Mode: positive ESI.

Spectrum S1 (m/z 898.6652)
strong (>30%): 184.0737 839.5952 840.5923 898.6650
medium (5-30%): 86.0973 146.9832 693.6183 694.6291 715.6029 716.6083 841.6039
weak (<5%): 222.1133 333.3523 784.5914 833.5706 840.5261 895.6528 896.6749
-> A weak lead: PC O-46:9, C54H92NO7P, [M+H]+. Confidence 0.58. Eluted at 579 s.
Peaks:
- m/z 146.9832 C4H4O4P+
- m/z 693.6183 C47H81O3+
- m/z 694.6291 C50H80N+
- m/z 839.5952 C51H84O7P+
- m/z 898.6650 C54H93NO7P+ precursor

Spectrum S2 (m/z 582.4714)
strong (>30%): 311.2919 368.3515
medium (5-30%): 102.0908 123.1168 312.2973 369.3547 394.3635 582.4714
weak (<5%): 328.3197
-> Composition C34H64NO6+; not identified further. A better scan would help confirm this. Confidence 0.91. Eluted at 579 s.
Peaks:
- m/z 102.0908 C5H12NO+
- m/z 123.1168 C9H15+
- m/z 368.3515 C23H46NO2+
- m/z 582.4714 C34H64NO6+ precursor

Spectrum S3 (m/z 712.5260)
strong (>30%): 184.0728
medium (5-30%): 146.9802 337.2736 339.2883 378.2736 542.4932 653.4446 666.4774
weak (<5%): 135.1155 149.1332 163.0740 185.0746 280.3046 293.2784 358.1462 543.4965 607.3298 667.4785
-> Likely the lipid PC O-32:4 (C40H74NO7P, [M+H]+). Confidence 0.75. Eluted at 571 s.
Peaks:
- m/z 337.2736 C21H37O3+
- m/z 339.2883 C21H39O3+
- m/z 542.4932 C36H64NO2+

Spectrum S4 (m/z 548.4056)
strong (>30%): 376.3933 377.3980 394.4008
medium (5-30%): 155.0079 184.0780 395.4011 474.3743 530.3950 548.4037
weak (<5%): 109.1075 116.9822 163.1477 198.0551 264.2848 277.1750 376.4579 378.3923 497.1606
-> A weak lead: LPE O-24:2, C29H58NO6P, [M+H]+. A better scan would help confirm this. Confidence 0.67. Eluted at 565 s.
Peaks:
- m/z 376.3933 C26H50N+
- m/z 530.3950 C29H57NO5P+
- m/z 548.4037 C29H59NO6P+ precursor

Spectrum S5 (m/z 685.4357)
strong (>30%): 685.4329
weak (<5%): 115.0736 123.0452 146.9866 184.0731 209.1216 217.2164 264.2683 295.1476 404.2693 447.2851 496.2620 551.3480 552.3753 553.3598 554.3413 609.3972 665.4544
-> No confident formula. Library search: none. Eluted at 547 s.

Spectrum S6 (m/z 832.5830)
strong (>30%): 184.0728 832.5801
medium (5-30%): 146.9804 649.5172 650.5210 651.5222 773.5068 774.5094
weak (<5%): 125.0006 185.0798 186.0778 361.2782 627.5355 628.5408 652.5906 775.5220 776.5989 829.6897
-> Tentative composition C46H84NNaO8P+. Likely class: Glycerophospholipids. Confidence 0.61. Eluted at 580 s.
Peaks:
- m/z 185.0798 C9H13O4+
- m/z 773.5068 C43H75NaO8P+
- m/z 832.5801 C46H84NNaO8P+ precursor

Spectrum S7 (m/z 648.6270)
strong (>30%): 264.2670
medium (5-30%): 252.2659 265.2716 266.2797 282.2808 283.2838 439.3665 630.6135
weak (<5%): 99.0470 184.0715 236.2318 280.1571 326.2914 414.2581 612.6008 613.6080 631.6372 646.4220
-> Likely the lipid Cer 42:2;O2 (C42H81NO3, [M+H]+). A better scan would help confirm this. Confidence 0.78. Eluted at 581 s.
Peaks:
- m/z 264.2670 C18H34N+

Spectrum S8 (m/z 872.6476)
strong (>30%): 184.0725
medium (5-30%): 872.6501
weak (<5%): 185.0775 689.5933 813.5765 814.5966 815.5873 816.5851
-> A weak lead: PC O-44:8, C52H90NO7P, [M+H]+. A better scan would help confirm this. Confidence 0.65. Eluted at 558 s.
Peaks:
- m/z 813.5765 C49H82O7P+

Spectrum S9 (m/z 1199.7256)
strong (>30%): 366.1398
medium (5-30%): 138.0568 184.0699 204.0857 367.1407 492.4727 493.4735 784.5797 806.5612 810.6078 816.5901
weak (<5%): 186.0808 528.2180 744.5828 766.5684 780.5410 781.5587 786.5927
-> Tentative composition C58H107N2O23+. A better scan would help confirm this. Confidence 0.73. Eluted at 548 s.
Peaks:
- m/z 204.0857 C8H14NO5+
- m/z 493.4735 C36H61+
- m/z 806.5612 C42H80NO13+
- m/z 810.6078 C46H84NO10+
Possible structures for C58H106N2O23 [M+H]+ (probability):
- GA1 d18:1/14:0, CCCCCCCCCCCCCC=CC(O)C(COC1OC(CO)C(OC2OC(CO)C(OC3OC(CO)C(O)C(OC4OC(CO)C(O)C(O)C4O)C3NC(C)=O)C(O)C2O)C(O)C1O)NC(=O)CCCCCCCCCCCCC, p=6%
- GA1 d18:0/36:5, CCCCC=CCCCCCCCC(=O)NC(COC1OC(CO)C(OC2OC(CO)C(OC3OC(CO)C(O)C(OC4OC(CO)C(O)C(O)C4O)C3NC(C)=O)C(O)C2O)C(O)C1O)C(O)CCCCCCCCCCCCCCC, p=5%
- Gb4Cer d18:0/14:1, CCCCC=CCCCCCCCC(=O)NC(COC1OC(CO)C(OC2OC(CO)C(OC3OC(CO)C(O)C(OC4OC(CO)C(O)C(O)C4NC(C)=O)C3O)C(O)C2O)C(O)C1O)C(O)CCCCCCCCCCCCCCC, p=3%
- Gb4Cer d18:1/14:0, CCCCCCCCCCCCCC=CC(O)C(COC1OC(CO)C(OC2OC(CO)C(OC3OC(CO)C(O)C(OC4OC(CO)C(O)C(O)C4NC(C)=O)C3O)C(O)C2O)C(O)C1O)NC(=O)CCCCCCCCCCCCC, p=3%
- GA1 d20:1/12:0, CCCCCCCCCCCCCCCC=CC(O)C(COC1OC(CO)C(OC2OC(CO)C(OC3OC(CO)C(O)C(OC4OC(CO)C(O)C(O)C4O)C3NC(C)=O)C(O)C2O)C(O)C1O)NC(=O)CCCCCCCCCCC, p=3%
- not listed, p=80%

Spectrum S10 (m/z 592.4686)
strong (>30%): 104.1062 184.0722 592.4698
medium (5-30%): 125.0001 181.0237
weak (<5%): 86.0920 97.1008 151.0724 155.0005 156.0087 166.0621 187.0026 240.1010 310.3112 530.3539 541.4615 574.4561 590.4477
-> A weak lead: LPC O-24:1, C32H66NO6P, [M+H]+. Confidence 0.57. Eluted at 586 s.
Peaks:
- m/z 104.1062 C5H14NO+
- m/z 125.0001 C2H6O4P+
- m/z 592.4698 C32H67NO6P+ precursor

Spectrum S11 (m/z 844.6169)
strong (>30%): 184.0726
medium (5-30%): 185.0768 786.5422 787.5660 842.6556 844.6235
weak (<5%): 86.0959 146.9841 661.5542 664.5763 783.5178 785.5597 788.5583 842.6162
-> A weak lead: PC O-42:8, C50H86NO7P, [M+H]+. A better scan would help confirm this. Confidence 0.55. Eluted at 586 s.
Peaks:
- m/z 786.5422 C46H77NO7P+
- m/z 844.6235 C50H87NO7P+ precursor

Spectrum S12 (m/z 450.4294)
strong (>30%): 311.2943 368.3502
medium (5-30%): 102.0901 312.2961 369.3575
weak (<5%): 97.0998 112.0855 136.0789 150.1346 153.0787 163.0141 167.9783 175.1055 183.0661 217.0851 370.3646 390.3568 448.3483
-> Formula candidates: C29H56NO2+, score 0.44. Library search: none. Eluted at 583 s.

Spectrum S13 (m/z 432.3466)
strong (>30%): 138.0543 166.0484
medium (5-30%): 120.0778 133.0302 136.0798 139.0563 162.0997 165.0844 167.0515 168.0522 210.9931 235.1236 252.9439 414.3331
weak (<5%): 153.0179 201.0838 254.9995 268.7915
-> Composition C27H46NO3+; not identified further. A better scan would help confirm this. Eluted at 569 s.

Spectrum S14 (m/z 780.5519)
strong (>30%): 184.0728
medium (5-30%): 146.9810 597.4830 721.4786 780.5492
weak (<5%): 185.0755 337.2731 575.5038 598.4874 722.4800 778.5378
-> Tentative composition C42H80NNaO8P+. Likely class: Glycerophospholipids. Confidence 0.62. Eluted at 545 s.
Peaks:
- m/z 146.9810 C2H5NaO4P+
- m/z 575.5038 C37H67O4+
- m/z 721.4786 C39H71NaO8P+
- m/z 780.5492 C42H80NNaO8P+ precursor

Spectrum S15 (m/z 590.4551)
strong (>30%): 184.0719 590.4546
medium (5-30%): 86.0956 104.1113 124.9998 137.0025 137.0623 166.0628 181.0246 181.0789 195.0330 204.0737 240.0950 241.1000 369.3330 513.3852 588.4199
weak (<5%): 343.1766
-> Composition C32H65NO6P+; not identified further. A better scan would help confirm this. Eluted at 572 s.

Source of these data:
Organism: Homo sapiens
Acquired on: maXis
Preparation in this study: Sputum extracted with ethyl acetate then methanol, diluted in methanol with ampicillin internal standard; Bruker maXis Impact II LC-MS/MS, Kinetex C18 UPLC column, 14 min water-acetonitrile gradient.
Sample metadata: method: Bruker maXis Impact II, C18 reversed-phase LC-MS/MS; clinical group: cystic fibrosis; extract: ethyl acetate and methanol; material: sputum
Dataset: Longitudinal CF Sputum Samples
Tags: Cystic Fibrosis
Accession: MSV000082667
